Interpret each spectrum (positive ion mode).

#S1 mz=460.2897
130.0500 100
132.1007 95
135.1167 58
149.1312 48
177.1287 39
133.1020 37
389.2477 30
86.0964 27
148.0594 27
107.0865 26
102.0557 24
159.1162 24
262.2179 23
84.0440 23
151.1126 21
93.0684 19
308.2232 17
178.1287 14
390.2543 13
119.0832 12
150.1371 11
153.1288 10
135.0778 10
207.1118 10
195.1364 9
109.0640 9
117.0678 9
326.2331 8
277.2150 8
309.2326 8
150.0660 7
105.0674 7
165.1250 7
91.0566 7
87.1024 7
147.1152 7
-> Ion formula probably C23H42NO8+. A better scan would help confirm this. Estimated probability 0.84. RT 278 s.
Peaks:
  326.2331 C18H32NO4+
  308.2232 C18H30NO3+
  277.2150 C18H29O2+
  262.2179 C17H28NO+
  159.1162 C12H15+
  151.1126 C10H15O+
  148.0594 C5H10NO4+
  135.1167 C10H15+
  130.0500 C5H8NO3+
  109.0640 C7H9O+
  107.0865 C8H11+
  102.0557 C4H8NO2+
  86.0964 C5H12N+
  84.0440 C4H6NO+

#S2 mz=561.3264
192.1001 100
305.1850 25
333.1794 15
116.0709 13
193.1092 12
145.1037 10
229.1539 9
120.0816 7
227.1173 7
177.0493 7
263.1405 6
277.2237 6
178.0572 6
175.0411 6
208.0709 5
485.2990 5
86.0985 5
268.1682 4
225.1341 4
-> C29H45N4O7+; most likely C29H44N4O7 as [M+H]+. No structure assigned. A better scan would help confirm this. Estimated probability 0.87. RT 248 s.
Peaks:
  333.1794 C18H25N2O4+
  305.1850 C17H25N2O3+
  277.2237 C12H29N4O3+
  263.1405 C14H19N2O3+
  229.1539 C11H21N2O3+
  227.1173 C14H15N2O+
  208.0709 C9H10N3O3+
  193.1092 C9H13N4O+
  120.0816 C8H10N+
  116.0709 C5H10NO2+

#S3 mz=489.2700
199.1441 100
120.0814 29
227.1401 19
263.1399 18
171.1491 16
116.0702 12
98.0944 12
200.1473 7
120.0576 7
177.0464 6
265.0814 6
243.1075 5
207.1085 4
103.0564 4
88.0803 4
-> Ion formula probably C25H37N4O6+. Estimated probability 0.54. RT 216 s.
Peaks:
  265.0814 C12H13N2O5+
  263.1399 C14H19N2O3+
  243.1075 C9H15N4O4+
  227.1401 C11H19N2O3+
  207.1085 C6H15N4O4+
  199.1441 C10H19N2O2+
  171.1491 C9H19N2O+
  120.0814 C8H10N+
  116.0702 C5H10NO2+

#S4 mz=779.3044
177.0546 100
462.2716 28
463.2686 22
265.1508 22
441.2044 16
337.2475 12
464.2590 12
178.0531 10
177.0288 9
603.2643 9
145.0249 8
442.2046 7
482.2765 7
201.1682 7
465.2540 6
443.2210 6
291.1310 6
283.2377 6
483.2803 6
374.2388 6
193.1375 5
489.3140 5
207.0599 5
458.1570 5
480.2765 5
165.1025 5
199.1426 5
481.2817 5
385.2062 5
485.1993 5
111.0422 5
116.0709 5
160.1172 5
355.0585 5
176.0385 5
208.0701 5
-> C40H47N2O14+; most likely C40H46N2O14 as [M+H]+. No structure assigned. A better scan would help confirm this. Estimated probability 0.76. RT 275 s.
Peaks:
  480.2765 C29H38NO5+
  465.2540 C31H33N2O2+
  464.2590 C32H34NO2+
  463.2686 C26H39O7+
  385.2062 C16H33O10+
  337.2475 C19H33N2O3+
  283.2377 C16H31N2O2+
  207.0599 C6H11N2O6+
  177.0546 C10H9O3+
  177.0288 C8H5N2O3+
  165.1025 C9H13N2O+
  145.0249 C4H5N2O4+
  116.0709 C5H10NO2+

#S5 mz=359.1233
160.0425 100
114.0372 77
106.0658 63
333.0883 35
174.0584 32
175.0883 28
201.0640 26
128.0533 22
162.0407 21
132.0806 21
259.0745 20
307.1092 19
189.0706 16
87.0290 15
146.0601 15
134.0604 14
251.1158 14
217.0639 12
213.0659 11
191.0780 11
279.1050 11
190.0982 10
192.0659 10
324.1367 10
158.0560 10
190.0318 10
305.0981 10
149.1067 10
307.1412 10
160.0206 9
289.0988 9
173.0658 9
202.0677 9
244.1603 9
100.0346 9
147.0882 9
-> Precursor loses C6H10O4 to 213.0659. By mass alone: 149.1067 C9H13N2+, 132.0806 C9H10N+, 106.0658 C7H8N+. RT 242 s.

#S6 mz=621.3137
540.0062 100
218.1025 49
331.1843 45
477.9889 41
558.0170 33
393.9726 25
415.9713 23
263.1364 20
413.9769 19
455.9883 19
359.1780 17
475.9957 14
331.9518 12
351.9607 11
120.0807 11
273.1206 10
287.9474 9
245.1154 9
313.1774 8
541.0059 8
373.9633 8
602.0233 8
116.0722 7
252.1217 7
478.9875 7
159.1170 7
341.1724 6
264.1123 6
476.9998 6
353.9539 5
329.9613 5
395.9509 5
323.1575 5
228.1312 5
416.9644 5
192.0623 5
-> By mass alone: 159.1170 C12H15+, 120.0807 C8H10N+. RT 244 s.

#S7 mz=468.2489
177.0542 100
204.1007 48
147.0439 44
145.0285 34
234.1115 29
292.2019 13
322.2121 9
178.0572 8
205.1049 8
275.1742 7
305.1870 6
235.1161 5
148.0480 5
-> [M+H]+ of C26H33N3O5; a weak lead is COc1cc(C=CC(=O)NCCCCN(CCCN)C(=O)C=Cc2ccc(O)cc2)ccc1O or something close to it. Class: Cinnamic acids and derivatives. Estimated probability 0.53. RT 227 s.
Ranked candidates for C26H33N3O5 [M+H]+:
  COc1cc(C=CC(=O)NCCCCN(CCCN)C(=O)C=Cc2ccc(O)cc2)ccc1O (0.12)
  COc1cc(C=CC(=O)NCCCCNCCCNC(=O)C=Cc2ccc(O)cc2)ccc1O (0.11)
  COc1cc(C=CC(=O)N(CCCCN)CCCNC(=O)C=Cc2ccc(O)cc2)ccc1O (0.10)
  COc1cc(C=CC(=O)NCCCNCCCCNC(=O)C=Cc2ccc(O)cc2)ccc1O (0.05)
  not listed (0.62)
Peaks:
  322.2121 C17H28N3O3+
  305.1870 C17H25N2O3+
  292.2019 C16H26N3O2+
  275.1742 C16H23N2O2+
  234.1115 C13H16NO3+
  204.1007 C12H14NO2+
  177.0542 C10H9O3+
  147.0439 C9H7O2+
  145.0285 C9H5O2+

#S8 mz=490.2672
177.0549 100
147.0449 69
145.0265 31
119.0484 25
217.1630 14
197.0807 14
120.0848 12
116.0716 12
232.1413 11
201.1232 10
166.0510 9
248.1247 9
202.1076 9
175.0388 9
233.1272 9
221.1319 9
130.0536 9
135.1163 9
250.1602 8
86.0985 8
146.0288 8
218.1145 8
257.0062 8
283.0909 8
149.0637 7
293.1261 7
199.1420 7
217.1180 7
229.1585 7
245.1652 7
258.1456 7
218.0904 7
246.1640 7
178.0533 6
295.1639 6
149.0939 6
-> C24H36N5O6+; most likely C24H35N5O6 as [M+H]+. No structure assigned. A better scan would help confirm this. Estimated probability 0.87. RT 236 s.
Peaks:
  258.1456 C11H20N3O4+
  250.1602 C18H20N+
  248.1247 C9H18N3O5+
  245.1652 C15H21N2O+
  232.1413 C8H18N5O3+
  229.1585 C16H21O+
  221.1319 C17H17+
  218.1145 C8H16N3O4+
  217.1180 C9H17N2O4+
  201.1232 C9H17N2O3+
  197.0807 C10H13O4+
  177.0549 C10H9O3+
  175.0388 C10H7O3+
  147.0449 C9H7O2+
  135.1163 C10H15+
  119.0484 C8H7O+
  116.0716 C5H10NO2+

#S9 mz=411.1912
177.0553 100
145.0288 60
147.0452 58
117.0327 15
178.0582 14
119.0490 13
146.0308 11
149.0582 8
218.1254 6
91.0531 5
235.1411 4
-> [M+H]+ of C23H26N2O5, probably COc1cc(C=CC(=O)NCCCCNC(=O)C=Cc2ccc(O)cc2)ccc1O. Class: Cinnamic acids and derivatives. Estimated probability 0.70. RT 254 s.
Ranked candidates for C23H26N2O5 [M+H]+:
  COc1cc(C=CC(=O)NCCCCNC(=O)C=Cc2ccc(O)cc2)ccc1O (0.70)
  Coumaroyl feruloylputrescine, COc1cc(C=CC(=O)N(CCCCN)C(=O)C=Cc2ccc(O)cc2)ccc1O (0.04)
  not listed (0.26)
Peaks:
  177.0553 C10H9O3+ feruloyl acylium
  145.0288 C9H5O2+
  119.0490 C8H7O+
  117.0327 C8H5O+

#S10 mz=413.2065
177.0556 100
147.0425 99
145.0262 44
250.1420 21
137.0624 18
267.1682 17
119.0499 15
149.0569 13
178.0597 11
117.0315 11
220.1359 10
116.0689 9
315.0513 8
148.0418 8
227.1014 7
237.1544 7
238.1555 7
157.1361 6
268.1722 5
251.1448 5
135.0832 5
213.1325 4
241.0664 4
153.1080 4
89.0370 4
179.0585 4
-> Composition C23H29N2O5+; not identified further. A better scan would help confirm this. RT 248 s.

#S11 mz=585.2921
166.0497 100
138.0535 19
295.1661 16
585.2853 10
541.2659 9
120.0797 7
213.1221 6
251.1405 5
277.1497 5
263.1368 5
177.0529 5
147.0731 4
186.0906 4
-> Ion formula probably C30H41N4O8+. Another ion of the same compound would help confirm this. Estimated probability 0.58. RT 242 s.
Peaks:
  585.2853 precursor
  541.2659 C28H37N4O7+ (C2H4O lost)
  295.1661 C15H23N2O4+
  277.1497 C10H21N4O5+
  251.1405 C13H19N2O3+
  213.1221 C10H17N2O3+
  186.0906 C12H12NO+
  166.0497 C8H8NO3+
  138.0535 C5H6N4O+•
  120.0797 C8H10N+

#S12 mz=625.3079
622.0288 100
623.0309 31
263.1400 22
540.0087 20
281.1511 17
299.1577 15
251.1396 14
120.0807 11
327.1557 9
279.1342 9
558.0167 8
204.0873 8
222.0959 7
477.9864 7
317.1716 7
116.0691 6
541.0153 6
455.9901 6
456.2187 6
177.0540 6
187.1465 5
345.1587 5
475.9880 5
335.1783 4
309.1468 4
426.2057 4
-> C29H45N4O11+; most likely C29H44N4O11 as [M+H]+. No structure assigned. Much of the strong signal is not assigned to this ion. RT 228 s.

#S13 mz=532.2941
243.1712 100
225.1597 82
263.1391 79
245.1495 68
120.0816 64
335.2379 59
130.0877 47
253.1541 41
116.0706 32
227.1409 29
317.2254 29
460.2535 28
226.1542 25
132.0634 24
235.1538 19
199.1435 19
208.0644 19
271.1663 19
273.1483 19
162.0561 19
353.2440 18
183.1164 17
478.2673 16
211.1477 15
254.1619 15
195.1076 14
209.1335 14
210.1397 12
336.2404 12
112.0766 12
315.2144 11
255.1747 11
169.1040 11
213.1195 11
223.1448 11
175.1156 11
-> Ion formula probably C26H46NO8S+. RT 231 s.

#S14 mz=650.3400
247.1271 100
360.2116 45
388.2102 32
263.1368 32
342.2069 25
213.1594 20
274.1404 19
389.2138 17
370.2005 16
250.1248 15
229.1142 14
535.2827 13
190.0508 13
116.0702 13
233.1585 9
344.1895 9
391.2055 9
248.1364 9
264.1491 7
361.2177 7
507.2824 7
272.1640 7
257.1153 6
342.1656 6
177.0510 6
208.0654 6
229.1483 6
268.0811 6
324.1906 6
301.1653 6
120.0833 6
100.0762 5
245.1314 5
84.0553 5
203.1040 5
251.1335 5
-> C31H48N5O10+; most likely C31H47N5O10 as [M+H]+. No structure assigned. A better scan would help confirm this. Estimated probability 0.71. RT 231 s.
Peaks:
  535.2827 C22H41N5O10+•
  389.2138 C14H33N2O10+
  370.2005 C22H28NO4+
  360.2116 C16H30N3O6+
  342.2069 C21H28NO3+
  342.1656 C15H24N3O6+
  324.1906 C16H26N3O4+
  274.1404 C11H20N3O5+
  272.1640 C17H22NO2+
  264.1491 C17H18N3+
  251.1335 C8H19N4O5+
  245.1314 C19H17+
  229.1142 C5H17N4O6+
  213.1594 C11H21N2O2+
  190.0508 C10H8NO3+
  177.0510 C5H9N2O5+
  116.0702 C5H10NO2+
  100.0762 C5H10NO+
  84.0553 C3H6N3+

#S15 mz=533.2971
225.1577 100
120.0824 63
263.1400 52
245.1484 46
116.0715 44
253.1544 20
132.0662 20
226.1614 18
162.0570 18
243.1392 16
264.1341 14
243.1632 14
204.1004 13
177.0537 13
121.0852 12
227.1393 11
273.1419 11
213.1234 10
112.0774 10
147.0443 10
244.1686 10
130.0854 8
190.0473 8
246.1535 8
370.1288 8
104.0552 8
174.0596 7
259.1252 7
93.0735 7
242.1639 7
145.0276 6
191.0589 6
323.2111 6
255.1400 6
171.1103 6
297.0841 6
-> Ion formula probably C27H41N4O7+. Estimated probability 0.73. RT 226 s.
Peaks:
  323.2111 C21H27N2O+
  273.1419 C7H21N4O7+
  264.1341 C13H18N3O3+
  263.1400 C14H19N2O3+
  259.1252 C6H19N4O7+
  253.1544 C13H21N2O3+
  245.1484 C11H21N2O4+
  244.1686 C16H22NO+
  243.1632 C16H21NO+•
  243.1392 C16H19O2+
  242.1639 C15H20N3+
  227.1393 C11H19N2O3+
  213.1234 C10H17N2O3+
  177.0537 C10H9O3+
  147.0443 C9H7O2+
  145.0276 C9H5O2+
  132.0662 C5H10NO3+
  130.0854 C6H12NO2+
  116.0715 C5H10NO2+

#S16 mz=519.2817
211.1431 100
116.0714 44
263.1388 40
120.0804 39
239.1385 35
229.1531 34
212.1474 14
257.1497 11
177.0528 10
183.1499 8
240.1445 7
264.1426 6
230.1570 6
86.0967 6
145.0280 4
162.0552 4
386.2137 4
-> C26H39N4O7+; most likely C26H38N4O7 as [M+H]+. No structure assigned. Estimated probability 0.89. RT 218 s.
Peaks:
  263.1388 C14H19N2O3+
  257.1497 C12H21N2O4+
  239.1385 C12H19N2O3+
  211.1431 C11H19N2O2+
  183.1499 C10H19N2O+
  162.0552 C9H8NO2+
  145.0280 C9H5O2+
  120.0804 C8H10N+
  116.0714 C5H10NO2+
  86.0967 C5H12N+

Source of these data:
Organism: Mus musculus
Mass spectrometer: maXis
Preparation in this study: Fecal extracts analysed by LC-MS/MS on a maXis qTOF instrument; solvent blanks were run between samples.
This injection: method: maXis qTOF, LC-MS/MS; time: 24 hours; treatment: antibiotics (ampicillin, vancomycin, neomycin, metronidazole) and bile acid gavage; material: feces
Data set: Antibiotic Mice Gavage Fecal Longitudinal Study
